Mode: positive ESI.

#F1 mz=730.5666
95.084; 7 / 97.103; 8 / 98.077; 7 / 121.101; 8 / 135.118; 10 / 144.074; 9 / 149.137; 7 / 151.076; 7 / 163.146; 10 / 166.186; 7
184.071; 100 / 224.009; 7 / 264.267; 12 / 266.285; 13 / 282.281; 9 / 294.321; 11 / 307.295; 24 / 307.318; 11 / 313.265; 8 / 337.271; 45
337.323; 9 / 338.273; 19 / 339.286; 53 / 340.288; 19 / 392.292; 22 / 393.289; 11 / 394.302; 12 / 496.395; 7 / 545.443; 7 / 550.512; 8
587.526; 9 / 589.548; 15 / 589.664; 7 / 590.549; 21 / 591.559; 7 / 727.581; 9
Ion formula C41H81NO7P+; adduct and structure open. Class: Glycerophospholipids. A better scan would help confirm this. RT 787 s.
Peaks:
95.084: C7H11+
121.101: C9H13+
151.076: C9H11O2+
264.267: C18H34N+
266.285: C18H36N+
337.271: C21H37O3+
339.286: C21H39O3+
590.549: C38H72NO3+

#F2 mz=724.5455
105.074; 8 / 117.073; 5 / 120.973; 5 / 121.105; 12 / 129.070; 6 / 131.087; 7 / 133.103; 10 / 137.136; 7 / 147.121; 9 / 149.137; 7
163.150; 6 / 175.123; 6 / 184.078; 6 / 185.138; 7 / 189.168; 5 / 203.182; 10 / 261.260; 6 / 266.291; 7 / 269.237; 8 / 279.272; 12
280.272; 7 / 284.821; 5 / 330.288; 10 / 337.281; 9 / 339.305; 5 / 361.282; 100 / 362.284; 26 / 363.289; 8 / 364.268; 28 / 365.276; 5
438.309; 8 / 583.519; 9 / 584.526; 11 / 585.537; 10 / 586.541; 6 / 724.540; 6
Ion formula probably C49H74NOS+. This ion alone may not settle the call. RT 805 s.

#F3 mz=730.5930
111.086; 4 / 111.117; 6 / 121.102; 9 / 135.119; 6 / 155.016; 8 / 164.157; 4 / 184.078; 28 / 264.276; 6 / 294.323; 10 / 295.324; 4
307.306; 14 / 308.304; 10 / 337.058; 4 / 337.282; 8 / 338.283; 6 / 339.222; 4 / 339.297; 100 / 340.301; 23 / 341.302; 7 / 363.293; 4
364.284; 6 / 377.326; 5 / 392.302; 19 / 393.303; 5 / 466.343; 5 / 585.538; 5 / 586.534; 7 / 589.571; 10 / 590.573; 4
Precursor loses C2H8NO4P to 589.571. Small ions: 121.102 C9H13+, 111.117 C8H15+. RT 807 s.

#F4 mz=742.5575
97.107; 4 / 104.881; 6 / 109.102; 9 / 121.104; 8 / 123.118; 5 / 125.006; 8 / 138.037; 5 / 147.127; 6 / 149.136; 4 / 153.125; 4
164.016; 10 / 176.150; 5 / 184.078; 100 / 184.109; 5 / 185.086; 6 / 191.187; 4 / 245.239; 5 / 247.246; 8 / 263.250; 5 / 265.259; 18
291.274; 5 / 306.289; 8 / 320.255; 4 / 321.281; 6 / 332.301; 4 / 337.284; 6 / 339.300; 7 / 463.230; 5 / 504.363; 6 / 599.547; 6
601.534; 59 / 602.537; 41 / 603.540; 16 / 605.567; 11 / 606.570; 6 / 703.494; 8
Ion formula probably C49H76NO2S+. A better scan would help confirm this. RT 808 s.
Peaks:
109.102: C8H13+
125.006: C6H5OS+
138.037: C7H8NS+
164.016: C8H6NOS+
184.078: C9H14NOS+
320.255: C20H34NO2+
321.281: C21H37O2+
504.363: C34H50NS+
605.567: C43H73O+

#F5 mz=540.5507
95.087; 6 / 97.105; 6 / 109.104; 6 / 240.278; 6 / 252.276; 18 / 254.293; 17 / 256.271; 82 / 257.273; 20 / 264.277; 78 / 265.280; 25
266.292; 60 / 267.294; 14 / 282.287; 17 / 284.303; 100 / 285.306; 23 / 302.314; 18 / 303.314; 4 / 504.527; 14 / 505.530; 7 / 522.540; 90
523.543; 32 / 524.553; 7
Precursor loses H2O to 522.540, 2 H2O to 504.527. RT 837 s.

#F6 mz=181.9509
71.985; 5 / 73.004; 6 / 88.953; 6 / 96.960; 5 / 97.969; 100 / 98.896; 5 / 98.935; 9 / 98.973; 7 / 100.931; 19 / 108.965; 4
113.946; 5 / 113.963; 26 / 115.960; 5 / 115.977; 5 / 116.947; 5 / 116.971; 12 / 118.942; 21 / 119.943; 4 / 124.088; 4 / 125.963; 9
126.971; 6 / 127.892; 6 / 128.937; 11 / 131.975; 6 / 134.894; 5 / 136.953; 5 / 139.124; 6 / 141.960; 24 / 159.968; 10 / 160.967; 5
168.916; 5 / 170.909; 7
Reads as inorganic or metal-containing ion. RT 991 s.

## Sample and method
Source: Homo sapiens
Acquired on: maXis
Method: aqueous extract, maXis
Material: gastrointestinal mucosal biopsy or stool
Data set: Human dataset
Tags: Human, Gastrointestinal tract
